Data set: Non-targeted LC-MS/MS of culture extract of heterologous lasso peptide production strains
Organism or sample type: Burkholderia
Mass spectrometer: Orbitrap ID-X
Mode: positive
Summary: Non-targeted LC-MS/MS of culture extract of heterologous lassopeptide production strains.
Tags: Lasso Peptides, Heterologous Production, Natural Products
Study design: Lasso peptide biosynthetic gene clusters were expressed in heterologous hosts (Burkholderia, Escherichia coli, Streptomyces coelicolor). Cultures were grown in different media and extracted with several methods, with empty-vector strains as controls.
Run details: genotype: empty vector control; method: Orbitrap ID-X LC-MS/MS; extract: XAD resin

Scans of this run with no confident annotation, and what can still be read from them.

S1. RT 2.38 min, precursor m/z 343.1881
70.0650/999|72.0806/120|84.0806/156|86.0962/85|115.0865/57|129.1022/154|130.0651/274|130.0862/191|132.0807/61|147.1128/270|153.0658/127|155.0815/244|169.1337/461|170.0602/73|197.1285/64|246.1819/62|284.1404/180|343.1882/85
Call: Likely formula C17H22N6O2 ([M+H]+, ion C17H23N6O2+).
Fragment ions: 343.1882 C17H23N6O2+ precursor; 284.1404 C16H18N3O2+ loss of CH5N3; 197.1285 C10H17N2O2+ loss of C7H6N4; 170.0602 C11H8NO+ loss of C6H15N5O; 169.1337 C9H17N2O+ loss of C8H6N4O; 155.0815 C7H11N2O2+ loss of C10H12N4; 153.0658 C7H9N2O2+ loss of C10H14N4; 147.1128 C6H15N2O2+ loss of C11H8N4; 132.0807 C9H10N+; 130.0862 C6H12NO2+; 130.0651 C9H8N+; 129.1022 C6H13N2O+; 115.0865 C5H11N2O+; 86.0962 C5H12N+; 84.0806 C5H10N+; 72.0806 C4H10N+; 70.0650 C4H8N+

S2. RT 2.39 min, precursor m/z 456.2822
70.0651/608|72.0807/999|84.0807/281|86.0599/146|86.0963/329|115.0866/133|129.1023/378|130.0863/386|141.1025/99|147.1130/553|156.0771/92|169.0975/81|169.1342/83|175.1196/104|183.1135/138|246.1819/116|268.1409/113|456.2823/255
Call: Likely formula C21H37N5O6 ([M+H]+, ion C21H38N5O6+).
Fragment ions: 456.2823 C21H38N5O6+ precursor; 268.1409 C11H18N5O3+ loss of C10H20O3; 246.1819 C11H24N3O3+; 183.1135 C9H15N2O2+; 175.1196 C6H15N4O2+; 169.1342 C9H17N2O+; 169.0975 C8H13N2O2+; 156.0771 C6H10N3O2+; 147.1130 C6H15N2O2+; 141.1025 C7H13N2O+; 130.0863 C6H12NO2+; 129.1023 C6H13N2O+; 115.0866 C5H11N2O+; 86.0963 C5H12N+; 86.0599 C4H8NO+; 84.0807 C5H10N+; 72.0807 C4H10N+; 70.0651 C4H8N+

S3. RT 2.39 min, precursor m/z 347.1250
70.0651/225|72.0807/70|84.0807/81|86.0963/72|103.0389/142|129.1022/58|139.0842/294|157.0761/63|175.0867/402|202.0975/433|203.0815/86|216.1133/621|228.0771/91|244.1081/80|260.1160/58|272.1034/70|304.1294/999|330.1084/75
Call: By mass alone: 157.0761 C10H9N2+, 129.1022 C6H13N2O+, 103.0389 C4H7O3+, 86.0963 C5H12N+, 84.0807 C5H10N+, 72.0807 C4H10N+, 70.0651 C4H8N+. Commonly read as 70.0651 (proline immonium), though other structures fit.
